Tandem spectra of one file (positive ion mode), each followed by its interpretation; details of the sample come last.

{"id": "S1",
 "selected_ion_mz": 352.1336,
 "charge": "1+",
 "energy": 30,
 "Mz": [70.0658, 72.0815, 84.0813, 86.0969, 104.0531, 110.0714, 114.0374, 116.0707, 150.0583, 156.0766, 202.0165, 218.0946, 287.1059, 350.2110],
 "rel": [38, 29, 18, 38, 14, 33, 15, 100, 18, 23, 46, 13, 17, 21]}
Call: Small ions: 156.0766 C6H10N3O2+, 116.0707 C5H10NO2+, 110.0714 C5H8N3+, 86.0969 C5H12N+, 84.0813 C5H10N+, 72.0815 C4H10N+, 70.0658 C4H8N+. Possible markers: 110.0714 (histidine immonium), 86.0969 (leucine or isoleucine immonium), 84.0813 (lysine or pipecolate immonium). No formula scored well. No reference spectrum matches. Elutes at 7.3 min.

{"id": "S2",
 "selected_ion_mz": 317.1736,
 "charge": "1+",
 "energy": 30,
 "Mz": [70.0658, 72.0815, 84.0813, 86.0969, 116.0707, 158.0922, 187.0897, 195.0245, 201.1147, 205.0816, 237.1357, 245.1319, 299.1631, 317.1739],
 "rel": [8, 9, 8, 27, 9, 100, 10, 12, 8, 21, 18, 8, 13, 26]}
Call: Neutral losses: H2O to 299.1631. Small ions: 158.0922 C6H12N3O2+, 116.0707 C5H10NO2+, 86.0969 C5H12N+, 84.0813 C5H10N+, 72.0815 C4H10N+, 70.0658 C4H8N+. No formula scored well. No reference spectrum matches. Elutes at 7.4 min.

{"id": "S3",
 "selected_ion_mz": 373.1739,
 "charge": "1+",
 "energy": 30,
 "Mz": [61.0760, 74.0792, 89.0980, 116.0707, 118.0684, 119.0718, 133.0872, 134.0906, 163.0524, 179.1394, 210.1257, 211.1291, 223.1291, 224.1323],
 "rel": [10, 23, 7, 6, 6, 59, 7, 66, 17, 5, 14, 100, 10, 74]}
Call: Small ions: 116.0707 C5H10NO2+, 61.0760 C2H9N2+. No formula scored well. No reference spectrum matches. Elutes at 7.4 min.

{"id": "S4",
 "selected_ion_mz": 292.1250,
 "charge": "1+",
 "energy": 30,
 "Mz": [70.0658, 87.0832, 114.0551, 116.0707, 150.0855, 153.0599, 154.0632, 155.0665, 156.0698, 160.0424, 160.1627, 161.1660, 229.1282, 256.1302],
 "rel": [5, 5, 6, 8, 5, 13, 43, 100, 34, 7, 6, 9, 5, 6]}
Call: Small ions: 116.0707 C5H10NO2+, 114.0551 C5H8NO2+. No formula scored well. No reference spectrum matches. Elutes at 7.3 min.

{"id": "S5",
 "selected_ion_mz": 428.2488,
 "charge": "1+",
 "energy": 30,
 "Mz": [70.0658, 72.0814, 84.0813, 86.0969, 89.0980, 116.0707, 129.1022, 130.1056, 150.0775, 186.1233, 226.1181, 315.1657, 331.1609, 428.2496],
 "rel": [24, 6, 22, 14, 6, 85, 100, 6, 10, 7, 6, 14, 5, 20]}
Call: Small ions: 150.0775 C6H8N5+, 129.1022 C6H13N2O+, 116.0707 C5H10NO2+, 86.0969 C5H12N+, 84.0813 C5H10N+, 72.0814 C4H10N+, 70.0658 C4H8N+. Possible markers: 84.0813 (lysine or pipecolate immonium), 70.0658 (proline immonium). Tentative formulas, best first: C19H34N5O6+ 0.22. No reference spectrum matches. Elutes at 7.2 min.

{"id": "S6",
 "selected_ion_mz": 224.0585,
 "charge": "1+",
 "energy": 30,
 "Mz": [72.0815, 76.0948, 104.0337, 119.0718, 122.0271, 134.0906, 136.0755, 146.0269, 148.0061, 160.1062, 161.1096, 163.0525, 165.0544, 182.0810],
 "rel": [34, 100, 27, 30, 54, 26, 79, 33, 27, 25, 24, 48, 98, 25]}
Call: Small ions: 136.0755 C8H10NO+, 104.0337 C3H6NO3+, 72.0815 C4H10N+. Possible markers: 136.0755 (tyrosine immonium). No formula scored well. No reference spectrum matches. The spectrum may be mixed. Elutes at 7.4 min.

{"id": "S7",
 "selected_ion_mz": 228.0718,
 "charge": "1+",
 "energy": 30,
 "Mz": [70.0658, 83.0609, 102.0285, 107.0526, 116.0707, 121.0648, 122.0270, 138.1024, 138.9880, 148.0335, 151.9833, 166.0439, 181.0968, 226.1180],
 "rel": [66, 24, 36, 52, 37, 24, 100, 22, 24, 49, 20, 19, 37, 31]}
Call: No formula scored well. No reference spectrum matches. Elutes at 7.4 min.

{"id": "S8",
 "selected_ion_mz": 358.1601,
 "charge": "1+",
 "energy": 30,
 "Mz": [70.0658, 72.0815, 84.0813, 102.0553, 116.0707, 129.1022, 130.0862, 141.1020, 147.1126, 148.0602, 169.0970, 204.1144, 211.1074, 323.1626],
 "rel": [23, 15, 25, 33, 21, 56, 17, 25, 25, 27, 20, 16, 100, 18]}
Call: Best ion formula, uncertain: C15H24N3O7+. The call may need more than this one scan. (p = 0.67). Elutes at 7.4 min.
Peak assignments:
  m/z 70.0658 C4H8N+
  m/z 72.0815 C4H10N+
  m/z 84.0813 C5H10N+
  m/z 102.0553 C4H8NO2+
  m/z 116.0707 C5H10NO2+
  m/z 129.1022 C6H13N2O+
  m/z 130.0862 C6H12NO2+
  m/z 141.1020 C7H13N2O+
  m/z 147.1126 C6H15N2O2+
  m/z 148.0602 C5H10NO4+
  m/z 169.0970 C8H13N2O2+ (C7H11NO5 lost)
  m/z 204.1144 C13H16O2+•
  m/z 211.1074 C10H15N2O3+ (C5H9NO4 lost)

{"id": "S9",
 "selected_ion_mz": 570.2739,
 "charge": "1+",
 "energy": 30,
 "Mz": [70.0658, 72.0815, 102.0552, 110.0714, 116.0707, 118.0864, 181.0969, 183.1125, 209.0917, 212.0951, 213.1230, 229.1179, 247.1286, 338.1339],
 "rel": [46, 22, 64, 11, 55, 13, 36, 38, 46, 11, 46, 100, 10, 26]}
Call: Small ions: 118.0864 C5H12NO2+, 116.0707 C5H10NO2+, 110.0714 C5H8N3+, 102.0552 C4H8NO2+, 72.0815 C4H10N+, 70.0658 C4H8N+. Possible markers: 70.0658 (proline immonium). No formula scored well. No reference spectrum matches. Elutes at 7.4 min.

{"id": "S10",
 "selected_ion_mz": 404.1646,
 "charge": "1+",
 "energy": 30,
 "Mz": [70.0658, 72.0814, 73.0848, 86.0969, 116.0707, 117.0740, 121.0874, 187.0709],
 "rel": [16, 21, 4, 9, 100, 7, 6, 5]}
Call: Small ions: 116.0707 C5H10NO2+, 86.0969 C5H12N+, 72.0814 C4H10N+, 70.0658 C4H8N+. Possible markers: 70.0658 (proline immonium). No formula scored well. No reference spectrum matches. Elutes at 7.2 min.

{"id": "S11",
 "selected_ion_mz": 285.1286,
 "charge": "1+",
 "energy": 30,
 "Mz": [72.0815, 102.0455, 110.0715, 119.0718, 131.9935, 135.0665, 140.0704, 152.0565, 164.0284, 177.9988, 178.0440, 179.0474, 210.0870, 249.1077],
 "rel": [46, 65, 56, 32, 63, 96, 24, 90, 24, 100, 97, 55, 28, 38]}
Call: Neutral losses: 2 H2O to 249.1077. Small ions: 140.0704 C7H10NO2+, 72.0815 C4H10N+. No formula scored well. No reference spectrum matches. Elutes at 7.3 min.

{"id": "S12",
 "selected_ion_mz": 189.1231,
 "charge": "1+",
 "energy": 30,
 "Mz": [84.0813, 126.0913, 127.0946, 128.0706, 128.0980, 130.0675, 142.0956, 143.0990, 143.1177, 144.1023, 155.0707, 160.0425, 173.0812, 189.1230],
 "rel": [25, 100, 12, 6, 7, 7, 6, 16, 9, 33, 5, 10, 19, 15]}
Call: Ion C8H17N2O3+, likely [M+H]+ of C8H16N2O3; structure open. (p = 0.81). Elutes at 7.4 min.
Peak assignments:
  m/z 84.0813 C5H10N+ (C3H7NO3 lost)
  m/z 126.0913 C7H12NO+ (CH5NO2 lost)
  m/z 128.0706 C6H10NO2+ (C2H7NO lost)
  m/z 143.1177 C7H15N2O+ (CH2O2 lost)
  m/z 144.1023 C7H14NO2+ (CH3NO lost)
  m/z 189.1230 precursor
Ranked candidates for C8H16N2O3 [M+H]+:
  NC(CCCCCNC=O)C(=O)O (in silico) 0.05
  N-alpha-acetyllysine, CC(=O)NC(CCCCN)C(=O)O 0.05
  not listed 0.90

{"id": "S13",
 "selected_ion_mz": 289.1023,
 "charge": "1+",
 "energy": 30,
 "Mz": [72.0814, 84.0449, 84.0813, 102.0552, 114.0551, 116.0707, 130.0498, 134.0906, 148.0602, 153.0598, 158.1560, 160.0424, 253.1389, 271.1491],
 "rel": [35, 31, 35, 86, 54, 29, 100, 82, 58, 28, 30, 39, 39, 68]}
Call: Ion C11H17N2O7+, likely [M+H]+ of C11H16N2O7; structure open. Class: Carboxylic acids and derivatives. (p = 0.75) The spectrum may be mixed. Elutes at 7.2 min.
Peak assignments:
  m/z 72.0814 C4H10N+
  m/z 84.0449 C4H6NO+
  m/z 84.0813 C5H10N+
  m/z 102.0552 C4H8NO2+ (C7H9NO5 lost)
  m/z 114.0551 C5H8NO2+ (C6H9NO5 lost)
  m/z 116.0707 C5H10NO2+ (C6H7NO5 lost)
  m/z 130.0498 C5H8NO3+ (C6H9NO4 lost)
  m/z 148.0602 C5H10NO4+ (C6H7NO3 lost)

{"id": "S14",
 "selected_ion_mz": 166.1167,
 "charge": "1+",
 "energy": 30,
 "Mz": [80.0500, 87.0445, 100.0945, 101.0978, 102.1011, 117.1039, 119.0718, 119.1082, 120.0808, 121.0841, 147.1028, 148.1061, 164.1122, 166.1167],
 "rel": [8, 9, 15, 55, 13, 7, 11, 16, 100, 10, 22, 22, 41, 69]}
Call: No formula scored well. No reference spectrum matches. The spectrum may be mixed. Elutes at 7.3 min.

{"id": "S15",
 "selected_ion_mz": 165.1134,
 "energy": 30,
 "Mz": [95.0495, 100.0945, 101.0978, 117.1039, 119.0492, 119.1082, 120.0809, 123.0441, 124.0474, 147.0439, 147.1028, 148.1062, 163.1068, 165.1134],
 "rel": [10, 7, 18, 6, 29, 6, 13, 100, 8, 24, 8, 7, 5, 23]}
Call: Small ions: 120.0809 C8H10N+, 95.0495 C6H7O+. No formula scored well. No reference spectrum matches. The spectrum may be mixed. Elutes at 7.4 min.

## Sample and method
Source: Mus musculus gut microbiota
Instrument: Thermo Q Exactive Orbitrap
Study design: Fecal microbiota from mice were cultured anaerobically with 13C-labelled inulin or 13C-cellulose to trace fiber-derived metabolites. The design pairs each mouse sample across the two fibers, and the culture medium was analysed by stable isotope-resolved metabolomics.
Method: HILIC positive mode
Treatment: 13C-inulin
Material: culture medium of fecal microbiota
Time: 24 h
Dose: 4 g/L
Title: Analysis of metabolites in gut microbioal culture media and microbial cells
